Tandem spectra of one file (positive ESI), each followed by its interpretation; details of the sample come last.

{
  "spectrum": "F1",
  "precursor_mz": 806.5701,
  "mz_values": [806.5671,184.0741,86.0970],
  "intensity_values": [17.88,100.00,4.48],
  "ion": ["C46H81NO8P+ precursor","C5H15NO4P+","C5H12N+"]
}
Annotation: Ion C46H81NO8P+, likely [M+H]+ of C46H80NO8P; structure open. (p = 0.88). Eluted at 22.4 min.

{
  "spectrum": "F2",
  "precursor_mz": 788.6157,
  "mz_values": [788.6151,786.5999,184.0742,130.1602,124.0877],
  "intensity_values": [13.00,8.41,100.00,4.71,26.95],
  "ion": ["C44H87NO8P+ precursor","","C5H15NO4P+","C8H20N+",""]
}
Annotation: Ion formula probably C44H87NO8P+. (p = 0.64). Eluted at 22.5 min.

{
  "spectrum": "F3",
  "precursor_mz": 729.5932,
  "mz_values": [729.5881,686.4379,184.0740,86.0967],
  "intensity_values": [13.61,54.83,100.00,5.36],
  "ion": ["C41H82N2O6P+ precursor","","C5H15NO4P+","C5H12N+"]
}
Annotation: Ion C41H82N2O6P+, likely [M+H]+ of C41H81N2O6P; structure open. (p = 0.90). Eluted at 22.6 min.

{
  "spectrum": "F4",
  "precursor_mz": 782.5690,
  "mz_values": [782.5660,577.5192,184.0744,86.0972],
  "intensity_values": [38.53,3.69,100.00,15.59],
  "ion": ["C44H81NO8P+ precursor","","C5H15NO4P+","C5H12N+"]
}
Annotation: Ion C44H81NO8P+, likely [M+H]+ of C44H80NO8P; structure open. (p = 0.78). Eluted at 22.7 min.

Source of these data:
Source: Mus musculus
Instrument: impact II
Preparation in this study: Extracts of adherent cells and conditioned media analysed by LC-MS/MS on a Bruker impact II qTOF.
Run details: time: 3 h post exposure; material: conditioned medium; strain: LA-4; treatment: exposed to B. thailandensis
Title: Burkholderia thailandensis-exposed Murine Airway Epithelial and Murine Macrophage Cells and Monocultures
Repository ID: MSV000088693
